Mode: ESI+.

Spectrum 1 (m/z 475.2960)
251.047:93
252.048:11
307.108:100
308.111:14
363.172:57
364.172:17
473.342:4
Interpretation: Tentatively bis(2,4-ditert-butylphenyl) hydrogen phosphate, CC(C)(C)c1ccc(OP(=O)(O)Oc2ccc(C(C)(C)C)cc2C(C)(C)C)c(C(C)(C)C)c1 (C28H43O4P, [M+H]+). Likely class: Organic phosphoric acids and derivatives. Observed at 8.0 min.
Fragment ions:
307.108 C16H20O4P+
363.172 C20H28O4P+
Possible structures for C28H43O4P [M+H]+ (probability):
bis(2,4-ditert-butylphenyl) hydrogen phosphate, CC(C)(C)c1ccc(OP(=O)(O)Oc2ccc(C(C)(C)C)cc2C(C)(C)C)c(C(C)(C)C)c1 0.56
not listed 0.44

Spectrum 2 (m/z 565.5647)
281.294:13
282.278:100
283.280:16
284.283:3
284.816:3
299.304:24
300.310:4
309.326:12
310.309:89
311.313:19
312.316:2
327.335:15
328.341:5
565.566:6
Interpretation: [M+H]+ of C36H72N2O2; probably N-[2-(hexadecanoylamino)ethyl]octadecanamide, CCCCCCCCCCCCCCCCCC(=O)NCCNC(=O)CCCCCCCCCCCCCCC or a near isomer. Likely class: Fatty Acyls. Observed at 9.5 min.
Fragment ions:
281.294 C18H37N2+
282.278 C18H36NO+
299.304 C18H39N2O+
309.326 C20H41N2+
310.309 C20H40NO+
327.335 C20H43N2O+
565.566 precursor
Possible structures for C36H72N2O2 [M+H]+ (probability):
N-[2-(hexadecanoylamino)ethyl]octadecanamide, CCCCCCCCCCCCCCCCCC(=O)NCCNC(=O)CCCCCCCCCCCCCCC 0.73
not listed 0.27

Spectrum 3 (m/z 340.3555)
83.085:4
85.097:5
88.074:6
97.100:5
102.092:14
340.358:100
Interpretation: C22H46NO+; most likely C22H45NO as [M+H]+. No structure assigned. Observed at 9.8 min.
Fragment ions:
83.085 C6H11+
88.074 C4H10NO+
97.100 C7H13+
102.092 C5H12NO+
340.358 precursor
Possible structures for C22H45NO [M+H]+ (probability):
Docosanamide, CCCCCCCCCCCCCCCCCCCCCC(N)=O 0.42
not listed 0.58

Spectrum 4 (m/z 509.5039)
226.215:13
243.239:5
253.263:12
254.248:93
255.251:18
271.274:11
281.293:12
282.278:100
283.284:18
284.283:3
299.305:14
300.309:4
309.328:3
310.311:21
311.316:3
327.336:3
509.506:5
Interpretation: [M+H]+ of C32H64N2O2; a weak lead is N-[2-(tetradecanoylamino)ethyl]hexadecanamide, CCCCCCCCCCCCCCCC(=O)NCCNC(=O)CCCCCCCCCCCCC or something close to it. Likely class: Fatty Acyls. Observed at 10.6 min.
Fragment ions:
226.215 C14H28NO+
253.263 C16H33N2+
254.248 C16H32NO+
271.274 C16H35N2O+
281.293 C18H37N2+
282.278 C18H36NO+
299.305 C18H39N2O+
310.311 C20H40NO+
509.506 precursor
Possible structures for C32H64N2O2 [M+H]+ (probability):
N-[2-(tetradecanoylamino)ethyl]hexadecanamide, CCCCCCCCCCCCCCCC(=O)NCCNC(=O)CCCCCCCCCCCCC 0.50
not listed 0.50

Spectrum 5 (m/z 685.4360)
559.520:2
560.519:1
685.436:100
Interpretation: The ion is C42H63NaO4P+. Another ion of the same compound would help confirm this. Observed at 11.4 min.

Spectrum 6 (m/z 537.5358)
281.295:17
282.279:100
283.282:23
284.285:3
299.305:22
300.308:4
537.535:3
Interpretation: [M+H]+ of C34H68N2O2; a weak lead is N-[2-(hexadecanoylamino)ethyl]hexadecanamide, CCCCCCCCCCCCCCCC(=O)NCCNC(=O)CCCCCCCCCCCCCCC or something close to it. Observed at 11.4 min.
Fragment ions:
281.295 C18H37N2+
282.279 C18H36NO+
299.305 C18H39N2O+
537.535 precursor
Possible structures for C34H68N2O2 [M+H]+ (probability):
N-[2-(hexadecanoylamino)ethyl]hexadecanamide, CCCCCCCCCCCCCCCC(=O)NCCNC(=O)CCCCCCCCCCCCCCC 0.68
not listed 0.32

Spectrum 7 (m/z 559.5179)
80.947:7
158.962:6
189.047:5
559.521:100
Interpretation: Reads as inorganic or metal-containing ion. A better scan would help confirm this. Observed at 12.0 min.

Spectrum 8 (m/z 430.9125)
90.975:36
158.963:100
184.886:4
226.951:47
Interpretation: Reads as inorganic or metal-containing ion. Observed at 12.1 min.

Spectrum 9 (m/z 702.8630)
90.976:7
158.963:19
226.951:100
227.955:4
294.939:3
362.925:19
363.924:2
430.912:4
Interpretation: Likely salt cluster ion: C7H14O21P2Na9+. A better scan would help confirm this. Observed at 12.2 min.

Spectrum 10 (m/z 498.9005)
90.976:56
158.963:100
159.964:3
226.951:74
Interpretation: Likely salt cluster ion: C7H3O10F6Na6+. Observed at 12.2 min.

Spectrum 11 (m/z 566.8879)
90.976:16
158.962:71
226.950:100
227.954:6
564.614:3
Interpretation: Reads as inorganic or metal-containing ion. Observed at 12.2 min.

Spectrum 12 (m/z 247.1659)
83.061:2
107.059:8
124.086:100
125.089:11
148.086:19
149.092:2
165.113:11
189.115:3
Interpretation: Tentative composition C12H19N6+. Observed at 12.2 min.
Fragment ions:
107.059 C6H7N2+
124.086 C6H10N3+
148.086 C8H10N3+ loss of C4H9N3
165.113 C8H13N4+ loss of C4H6N2

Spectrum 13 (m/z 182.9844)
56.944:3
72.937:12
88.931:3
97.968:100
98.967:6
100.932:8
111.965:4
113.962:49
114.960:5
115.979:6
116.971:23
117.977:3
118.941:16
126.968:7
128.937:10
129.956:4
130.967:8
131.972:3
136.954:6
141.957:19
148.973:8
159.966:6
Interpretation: Reads as inorganic or metal-containing ion. Observed at 12.4 min.

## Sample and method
Acquired on: Q Exactive
Study design: Example urine metabolomics data from children, used for a qiime2 workshop.
Run type: blank
Method: Q Exactive, LC-MS/MS
Dataset: Qiime2 Metabolomics Workshop Lab
MassIVE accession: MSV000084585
